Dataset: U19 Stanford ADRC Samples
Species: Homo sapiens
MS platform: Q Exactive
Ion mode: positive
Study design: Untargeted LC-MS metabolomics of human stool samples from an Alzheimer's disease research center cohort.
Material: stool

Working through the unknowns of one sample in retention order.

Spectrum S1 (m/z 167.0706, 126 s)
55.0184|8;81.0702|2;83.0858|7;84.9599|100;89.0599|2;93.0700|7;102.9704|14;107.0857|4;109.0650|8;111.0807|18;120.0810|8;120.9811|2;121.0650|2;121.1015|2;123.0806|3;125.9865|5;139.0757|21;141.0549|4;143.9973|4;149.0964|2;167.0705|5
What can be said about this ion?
The ion is C9H11O3+. Some main peaks are unassigned, so the spectrum may be mixed.

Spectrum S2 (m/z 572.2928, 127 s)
57.0340|4;59.0498|6 <C3H7O+>;69.0339|4;81.0338|5 <C5H5O+>;85.0286|18 <C4H5O2+>;86.0966|16 <C5H12N+>;87.0442|8 <C4H7O2+>;88.0395|10 <C3H6NO2+>;97.0287|6 <C5H5O2+>;101.0599|24 <C5H9O2+>;127.0392|9 <C6H7O3+>;132.1022|16 <C6H14NO2+>;143.0706|35 <C7H11O3+>;144.1028|5 <C7H14NO2+>;161.0810|10 <C7H13O4+>;164.1075|6 <C10H14NO+>;167.0706|4 <C9H11O3+>;185.0817|5 <C9H13O4+>;210.1128|17 <C11H16NO3+>;212.1289|6 <C11H18NO3+>;225.0741|7;230.1389|27 <C11H20NO4+>;240.1238|6 <C12H18NO4+>;248.1497|13 <C11H22NO5+>;258.1339|39 <C12H20NO5+>;259.1381|5;276.1445|100 <C12H22NO6+>;277.1483|12
Which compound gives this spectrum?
Best ion formula, uncertain: C24H46NO14+. Confidence 0.75.

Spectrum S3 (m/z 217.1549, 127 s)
55.0547|5 <C4H7+>;72.0811|78 <C4H10N+>;73.0844|4;81.0702|4 <C6H9+>;86.0966|34 <C5H12N+>;93.0700|5 <C7H9+>;95.0856|5 <C7H11+>;99.0442|26 <C5H7O2+>;109.1015|4 <C8H13+>;111.0806|5 <C7H11O+>;121.0649|5 <C8H9O+>;123.0807|9 <C8H11O+>;127.0757|5 <C7H11O2+>;137.0965|9 <C9H13O+>;139.0757|5 <C8H11O2+>;141.0913|6 <C8H13O2+>;144.0811|13;146.1179|48 <C7H16NO2+>;149.0600|8;153.0910|7 <C9H13O2+>;155.1069|13 <C9H15O2+>;157.1337|6 <C8H17N2O+>;160.0758|20;165.0913|29;181.0862|4;183.1020|100;199.0969|7;217.1551|7 <precursor>
What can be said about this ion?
Likely formula C10H20N2O3 ([M+H]+, ion C10H21N2O3+). Likely class: Carboxylic acids and derivatives. Confidence 0.84.

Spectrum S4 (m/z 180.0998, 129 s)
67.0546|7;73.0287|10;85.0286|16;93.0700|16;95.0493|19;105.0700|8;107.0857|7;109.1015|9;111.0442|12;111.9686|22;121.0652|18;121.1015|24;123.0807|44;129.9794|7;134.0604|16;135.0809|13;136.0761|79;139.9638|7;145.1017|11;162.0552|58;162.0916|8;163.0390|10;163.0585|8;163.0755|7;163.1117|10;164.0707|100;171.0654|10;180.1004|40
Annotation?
The ion is C8H15NNaO2+. Another ion of the same compound would help confirm this.

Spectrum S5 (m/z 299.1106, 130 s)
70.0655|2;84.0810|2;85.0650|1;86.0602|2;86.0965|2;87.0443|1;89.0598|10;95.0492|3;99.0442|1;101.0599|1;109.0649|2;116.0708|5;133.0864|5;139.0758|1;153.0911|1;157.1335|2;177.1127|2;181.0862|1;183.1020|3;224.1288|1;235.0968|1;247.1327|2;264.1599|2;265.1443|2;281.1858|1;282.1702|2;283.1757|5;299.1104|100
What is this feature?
Small ions: 139.0758 C8H11O2+, 133.0864 C6H13O3+, 116.0708 C5H10NO2+, 109.0649 C7H9O+, 101.0599 C5H9O2+, 99.0442 C5H7O2+, 95.0492 C6H7O+, 89.0598 C4H9O2+, 87.0443 C4H7O2+, 86.0965 C5H12N+, 86.0602 C4H8NO+, 85.0650 C5H9O+, 84.0810 C5H10N+, 70.0655 C4H8N+. Formula: undetermined. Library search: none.

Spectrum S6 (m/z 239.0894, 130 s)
60.0813|11;73.0288|23 <C3H5O2+>;89.0598|50 <C4H9O2+>;91.0543|13 <C7H7+>;93.0700|16 <C7H9+>;97.0650|13 <C6H9O+>;99.0441|19 <C5H7O2+>;105.0336|13 <C7H5O+>;109.0650|13 <C7H9O+>;111.0807|36 <C7H11O+>;121.0650|34 <C8H9O+>;123.0807|20 <C8H11O+>;133.0862|12 <C6H13O3+>;136.0761|41;137.0600|12 <C8H9O2+>;139.0757|11 <C8H11O2+>;161.0961|12;163.0755|13 <C10H11O2+>;180.0661|12;193.0376|15;193.0842|41 <C9H14NaO3+>;193.0976|16;193.1342|11;221.1165|13;221.1286|15;222.1130|14;223.0604|17;239.0892|100 <precursor>
Best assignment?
Likely formula C10H16O5 ([M+Na]+, ion C10H16NaO5+). Another ion of the same compound would help confirm this. Confidence 0.75.

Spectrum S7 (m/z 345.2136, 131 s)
70.0655|7 <C4H8N+>;72.0811|30 <C4H10N+>;84.0810|11 <C5H10N+>;86.0965|44 <C5H12N+>;89.0598|11 <C4H9O2+>;116.0709|21 <C5H10NO2+>;127.0869|7 <C6H11N2O+>;133.0863|7 <C6H13O3+>;141.1024|8 <C7H13N2O+>;143.1182|9 <C7H15N2O+>;152.0821|7 <C7H10N3O+>;153.0548|32 <C8H9O3+>;154.0627|7;155.1182|7 <C8H15N2O+>;169.0977|7 <C8H13N2O2+>;174.0762|6 <C7H12NO4+>;180.0772|6 <C8H10N3O2+>;180.0883|7;183.1135|10 <C9H15N2O2+>;185.0813|100 <C9H13O4+>;185.1655|8 <C10H21N2O+>;186.1240|29 <C8H16N3O2+>;200.1398|40 <C9H18N3O2+>;201.1240|11 <C9H17N2O3+>;203.0819|10;214.1189|7 <C9H16N3O3+>;228.1343|8 <C10H18N3O3+>;327.1192|6
Which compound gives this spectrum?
Likely formula C15H28N4O5 ([M+H]+, ion C15H29N4O5+). A better scan would help confirm this. Confidence 0.89.
Ranked candidates for C15H28N4O5 [M+H]+: Val-Asn-Ile, CCC(C)C(NC(=O)C(CC(N)=O)NC(=O)C(N)C(C)C)C(=O)O, p=0.15; Val-Asn-Leu, CC(C)CC(NC(=O)C(CC(N)=O)NC(=O)C(N)C(C)C)C(=O)O, p=0.04; none of these, p=0.81

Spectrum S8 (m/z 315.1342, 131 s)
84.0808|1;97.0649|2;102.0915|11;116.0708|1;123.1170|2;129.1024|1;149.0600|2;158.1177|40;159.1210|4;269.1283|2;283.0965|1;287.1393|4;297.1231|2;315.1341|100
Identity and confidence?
The ion is C17H19N2O4+.

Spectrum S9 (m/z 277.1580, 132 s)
70.0655|42 <C4H8N+>;95.0856|5 <C7H11+>;97.0648|6 <C6H9O+>;99.0441|12 <C5H7O2+>;101.0600|9 <C5H9O2+>;109.0650|5 <C7H9O+>;111.0807|4;116.0344|4;118.0687|100 <C5H12NS+>;119.0721|4;120.0810|4;123.0807|5 <C8H11O+>;125.0964|6 <C8H13O+>;139.0756|12 <C8H11O2+>;143.0708|4 <C7H11O3+>;143.1069|4 <C8H15O2+>;149.0963|4;165.0911|4 <C10H13O2+>;167.0707|6;183.1019|8 <C10H15O3+>;195.1023|4;207.1020|4;225.1125|7;225.1489|4;241.1072|7;243.1232|6;261.1235|7;277.1574|21 <precursor>
Which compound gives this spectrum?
Likely formula C12H24N2O3S ([M+H]+, ion C12H25N2O3S+). Likely class: Carboxylic acids and derivatives. A better scan would help confirm this. Confidence 0.90.

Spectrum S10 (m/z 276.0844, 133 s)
70.0655|15 <C4H8N+>;74.0604|9 <C3H8NO+>;84.0446|10 <C4H6NO+>;86.0966|15 <C5H12N+>;95.0492|3 <C6H7O+>;99.0442|4 <C5H7O2+>;101.0599|7 <C5H9O2+>;107.0856|3 <C8H11+>;109.0648|3 <C7H9O+>;116.0344|3 <C4H6NO3+>;116.0708|3 <C5H10NO2+>;118.0687|44;120.0810|32 <C8H10N+>;123.0806|3 <C8H11O+>;132.1023|9;139.0757|6 <C8H11O2+>;177.0911|4 <C11H13O2+>;181.0860|4 <C10H13O3+>;186.0917|4;188.0697|5;195.1019|4 <C11H15O3+>;205.0865|4 <C12H13O3+>;223.1334|3;231.1130|18;241.1071|6;241.1435|3;259.1070|9;276.0844|100 <precursor>
Annotation?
Likely formula C12H15NO5 ([M+Na]+, ion C12H15NNaO5+). Likely class: Carboxylic acids and derivatives. Another ion of the same compound would help confirm this. Confidence 0.93.

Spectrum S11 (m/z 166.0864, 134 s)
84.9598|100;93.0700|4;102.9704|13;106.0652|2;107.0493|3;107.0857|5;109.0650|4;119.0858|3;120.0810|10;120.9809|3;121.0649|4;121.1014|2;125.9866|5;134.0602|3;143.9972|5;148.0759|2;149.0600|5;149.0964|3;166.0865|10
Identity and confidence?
The ion is C9H12NO2+. Some main peaks are unassigned, so the spectrum may be mixed.

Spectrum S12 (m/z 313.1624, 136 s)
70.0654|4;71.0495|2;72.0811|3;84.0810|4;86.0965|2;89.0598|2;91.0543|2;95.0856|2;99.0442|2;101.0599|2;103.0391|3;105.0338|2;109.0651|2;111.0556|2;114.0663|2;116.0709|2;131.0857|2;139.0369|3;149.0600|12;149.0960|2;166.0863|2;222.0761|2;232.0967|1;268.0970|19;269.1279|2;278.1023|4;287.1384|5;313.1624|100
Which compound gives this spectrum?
Small ions: 149.0960 C10H13O+, 131.0857 C10H11+, 116.0709 C5H10NO2+, 114.0663 C4H8N3O+, 111.0556 C5H7N2O+, 109.0651 C7H9O+, 103.0391 C4H7O3+, 101.0599 C5H9O2+, 99.0442 C5H7O2+, 95.0856 C7H11+, 91.0543 C7H7+, 89.0598 C4H9O2+, 86.0965 C5H12N+, 84.0810 C5H10N+, 72.0811 C4H10N+, 71.0495 C4H7O+, 70.0654 C4H8N+. Formula: undetermined. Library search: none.

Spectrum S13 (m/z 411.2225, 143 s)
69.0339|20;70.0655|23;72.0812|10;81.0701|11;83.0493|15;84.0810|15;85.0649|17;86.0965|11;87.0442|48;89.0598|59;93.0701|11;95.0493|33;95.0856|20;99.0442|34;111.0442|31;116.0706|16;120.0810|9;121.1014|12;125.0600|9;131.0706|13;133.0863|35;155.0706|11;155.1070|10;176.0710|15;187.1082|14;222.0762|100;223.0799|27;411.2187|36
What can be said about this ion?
Small ions: 155.1070 C9H15O2+, 155.0706 C8H11O3+, 133.0863 C6H13O3+, 131.0706 C6H11O3+, 125.0600 C7H9O2+, 121.1014 C9H13+, 120.0810 C8H10N+, 116.0706 C5H10NO2+, 111.0442 C6H7O2+, 99.0442 C5H7O2+, 95.0856 C7H11+, 95.0493 C6H7O+, 93.0701 C7H9+, 89.0598 C4H9O2+, 87.0442 C4H7O2+, 86.0965 C5H12N+, 85.0649 C5H9O+, 84.0810 C5H10N+, 83.0493 C5H7O+, 81.0701 C6H9+, 72.0812 C4H10N+, 70.0655 C4H8N+, 69.0339 C4H5O+. Formula: undetermined. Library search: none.

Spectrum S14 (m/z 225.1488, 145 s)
73.0288|23 <C3H5O2+>;93.0700|48 <C7H9+>;95.0492|45 <C6H7O+>;95.0855|24 <C7H11+>;99.0441|58 <C5H7O2+>;107.0857|31 <C8H11+>;109.0649|26 <C7H9O+>;119.0858|43 <C9H11+>;121.0650|25 <C8H9O+>;121.1014|53 <C9H13+>;122.0603|33;123.0807|79 <C8H11O+>;125.0964|29 <C8H13O+>;139.0759|23 <C8H11O2+>;140.0471|22 <C7H8O3+•>;143.1070|29 <C8H15O2+>;149.0964|74 <C10H13O+>;155.0705|46 <C8H11O3+>;161.1326|26 <C12H17+>;164.0707|67;165.0550|29;165.1278|23 <C11H17O+>;181.0498|43;182.0815|45;183.0849|22;207.1382|45 <C13H19O2+>;207.1494|100;209.0815|23
Best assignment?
Likely formula C13H20O3 ([M+H]+, ion C13H21O3+). Confidence 0.73.

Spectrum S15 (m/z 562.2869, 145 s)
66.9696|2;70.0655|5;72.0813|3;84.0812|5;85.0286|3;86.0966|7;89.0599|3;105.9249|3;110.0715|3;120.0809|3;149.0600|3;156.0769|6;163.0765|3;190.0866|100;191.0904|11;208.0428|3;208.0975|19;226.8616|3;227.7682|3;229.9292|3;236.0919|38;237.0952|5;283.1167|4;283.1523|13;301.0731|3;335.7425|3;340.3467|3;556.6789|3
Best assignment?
Small ions: 156.0769 C6H10N3O2+, 86.0966 C5H12N+, 70.0655 C4H8N+. Formula: undetermined. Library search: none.

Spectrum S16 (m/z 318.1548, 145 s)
68.0498|15 <C4H6N+>;84.0445|34 <C4H6NO+>;95.0856|16 <C7H11+>;99.0441|11 <C5H7O2+>;109.0653|11 <C7H9O+>;112.0395|12 <C5H6NO2+>;114.0551|32 <C5H8NO2+>;116.0708|18 <C5H10NO2+>;119.0858|19 <C9H11+>;123.0806|11 <C8H11O+>;125.0602|10 <C7H9O2+>;128.0706|11 <C6H10NO2+>;156.0657|31 <C7H10NO3+>;158.0449|100 <C6H8NO4+>;159.1169|21 <C12H15+>;174.0766|10 <C7H12NO4+>;186.0400|68 <C7H8NO5+>;203.1438|10;204.0507|79 <C7H10NO6+>;209.1175|17 <C12H17O3+>;219.1382|27;237.1489|10;247.1331|17;265.1439|20;267.1591|16;272.1494|25 <C13H22NO5+>;283.1541|31;318.1551|16 <precursor>
What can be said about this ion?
Best ion formula, uncertain: C14H24NO7+. Confidence 0.58.

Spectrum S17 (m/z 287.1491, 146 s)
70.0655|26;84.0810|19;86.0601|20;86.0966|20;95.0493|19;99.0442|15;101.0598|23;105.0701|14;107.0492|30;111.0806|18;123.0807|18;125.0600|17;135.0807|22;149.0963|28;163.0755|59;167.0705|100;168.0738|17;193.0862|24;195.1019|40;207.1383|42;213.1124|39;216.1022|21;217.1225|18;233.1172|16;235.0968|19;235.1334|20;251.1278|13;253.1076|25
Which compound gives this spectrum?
Losses from the precursor: 2 H2O to 251.1278, 3 H2O to 233.1172. Small ions: 149.0963 C10H13O+, 135.0807 C9H11O+, 125.0600 C7H9O2+, 123.0807 C8H11O+, 111.0806 C7H11O+, 107.0492 C7H7O+, 105.0701 C8H9+, 101.0598 C5H9O2+, 99.0442 C5H7O2+, 95.0493 C6H7O+, 86.0966 C5H12N+, 86.0601 C4H8NO+, 84.0810 C5H10N+, 70.0655 C4H8N+. Formula: undetermined. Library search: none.

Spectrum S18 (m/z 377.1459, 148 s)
57.0340|8 <C3H5O+>;69.0339|14 <C4H5O+>;70.0654|9 <C4H8N+>;71.0495|9 <C4H7O+>;81.0336|6 <C5H5O+>;84.0809|12 <C5H10N+>;86.0965|17 <C5H12N+>;95.0491|7 <C6H7O+>;97.0649|9 <C6H9O+>;99.0441|16 <C5H7O2+>;107.0856|6 <C8H11+>;116.0707|19 <C5H10NO2+>;120.0811|5 <C8H10N+>;121.0649|6 <C8H9O+>;121.1014|6 <C9H13+>;122.0714|7 <C6H8N3+>;130.0866|6 <C6H12NO2+>;139.0392|6 <C7H7O3+>;141.0914|5 <C8H13O2+>;167.1071|6 <C10H15O2+>;172.0870|8 <C10H10N3+>;181.0862|32 <C10H13O3+>;195.0656|6 <C10H11O4+>;222.0756|7 <C11H12NO4+>;243.0878|100 <C12H11N4O2+>;244.0914|12;359.1347|9 <C17H19N4O5+>;377.1460|96 <precursor>
Which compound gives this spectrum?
Tentatively Riboflavin, Cc1cc2nc3c(=O)[nH]c(=O)nc-3n(CC(O)C(O)C(O)CO)c2cc1C (C17H20N4O6, [M+H]+). Likely class: Pteridines and derivatives. Confidence 0.63.
Ranked candidates for C17H20N4O6 [M+H]+: Riboflavin, Cc1cc2nc3c(=O)[nH]c(=O)nc-3n(CC(O)C(O)C(O)CO)c2cc1C, p=0.63; Cc1cc2nc(-c3nnco3)c(=O)n(CC(O)C(O)C(O)CO)c2cc1C, p=0.09; Cc1cc2nc3[nH]c(=O)n(CC(O)C(O)C(O)CO)c(=O)c3nc2cc1C, p=0.08; Cc1cccc2c1nc1c(=O)n(C)c(=O)nc-1n2CC(O)C(O)C(O)CO, p=0.05; none of these, p=0.15

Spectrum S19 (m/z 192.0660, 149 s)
58.0656|3;67.0546|2;91.0542|4;93.0699|2;95.0492|3;105.0700|4 <C8H9+>;119.0859|3;128.0195|5;131.0859|3;133.0650|5 <C9H9O+>;133.1015|23;146.0603|100 <C9H8NO+>;147.0636|10;147.1172|2;174.0553|9 <C10H8NO2+>;175.1120|2;192.0663|4 <precursor>
Which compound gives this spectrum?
Tentatively 5-hydroxyindole-3-acetic acid, O=C(O)Cc1c[nH]c2ccc(O)cc12 (C10H9NO3, [M+H]+). Likely class: Indoles and derivatives. Confidence 0.54.
Ranked candidates for C10H9NO3 [M+H]+: 5-hydroxyindole-3-acetic acid, O=C(O)Cc1c[nH]c2ccc(O)cc12, p=0.54; (2-oxo-2,3-dihydro-1H-indol-3-yl)acetic acid, O=C(O)CC1C(O)=Nc2ccccc21, p=0.07; none of these, p=0.39
